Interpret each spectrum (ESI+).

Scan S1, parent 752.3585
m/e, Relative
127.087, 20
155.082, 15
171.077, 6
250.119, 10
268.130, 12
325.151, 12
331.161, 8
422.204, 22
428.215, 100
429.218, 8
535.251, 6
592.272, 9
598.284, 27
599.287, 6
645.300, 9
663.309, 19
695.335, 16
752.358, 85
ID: Tentative formulas, best first: C34H55N3NaO14+, score 0.51. If right, neutral C34H55N3O14, [M+Na]+. Under C34H55N3NaO14+: fragments: 695.335 C32H52N2NaO13+, 663.309 C31H48N2NaO12+, 331.161 C12H27O10+, 250.119 C12H16N3O3+, 171.077 C7H11N2O3+, 155.082 C7H11N2O2+, 127.087 C6H11N2O+. RT 0.7 min.

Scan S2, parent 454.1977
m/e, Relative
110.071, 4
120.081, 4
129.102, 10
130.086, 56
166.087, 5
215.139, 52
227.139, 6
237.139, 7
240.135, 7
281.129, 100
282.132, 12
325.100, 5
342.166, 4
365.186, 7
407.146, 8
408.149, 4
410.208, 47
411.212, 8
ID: Tentative formulas, best first: C24H28N3O6+, score 0.54. If right, neutral C24H27N3O6, [M+H]+. Under C24H28N3O6+: main product ions: 410.208 C23H28N3O4+, 365.186 C22H25N2O3+, 281.129 C17H17N2O2+, 240.135 C11H18N3O3+, 237.139 C16H17N2+, 227.139 C11H19N2O3+, 215.139 C10H19N2O3+, 166.087 C9H12NO2+, 130.086 C6H12NO2+, 129.102 C6H13N2O+, 120.081 C8H10N+. Mass differences fit CO2 to 410.208. RT 0.7 min.

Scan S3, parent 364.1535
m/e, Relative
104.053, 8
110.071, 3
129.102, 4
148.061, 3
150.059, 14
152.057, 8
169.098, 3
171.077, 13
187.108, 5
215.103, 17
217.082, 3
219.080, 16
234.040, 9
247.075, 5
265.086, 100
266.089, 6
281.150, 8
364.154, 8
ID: Ion C14H26N3O6S+, likely [M+H]+ of C14H25N3O6S; structure open. (p = 0.74). RT 0.7 min.
Assigned peaks: 104.053 C4H10NS+; 150.059 C5H12NO2S+; 171.077 C7H11N2O3+ loss of C7H15NO3S; 187.108 C8H15N2O3+ loss of C6H11NO3S; 215.103 C9H15N2O4+ loss of C5H11NO2S; 219.080 C8H15N2O3S+ loss of C6H11NO3; 247.075 C9H15N2O4S+ loss of C5H11NO2; 265.086 C9H17N2O5S+ loss of C5H9NO; 281.150 C14H21N2O4+ loss of H5NO2S; 364.154 C14H26N3O6S+ precursor
Chance of each structure for C14H25N3O6S [M+H]+: Val-Met-Asp, CSCCC(NC(=O)C(N)C(C)C)C(=O)NC(CC(=O)O)C(=O)O 0.10; Val-Asp-Met, CSCCC(NC(=O)C(CC(=O)O)NC(=O)C(N)C(C)C)C(=O)O 0.09; none of these 0.81

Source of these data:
Organism: Mucilaginibacter sp. OK098
Mass spectrometer: Q Exactive
Preparation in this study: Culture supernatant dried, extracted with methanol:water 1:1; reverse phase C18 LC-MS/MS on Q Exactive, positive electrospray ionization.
Medium: R2A
Extract: methanol-water (1:1)
Strain: Mucilaginibacter sp. OK098
Material: culture supernatant
Method: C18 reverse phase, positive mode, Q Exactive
Dataset: Populus trees 153 microbial isolates
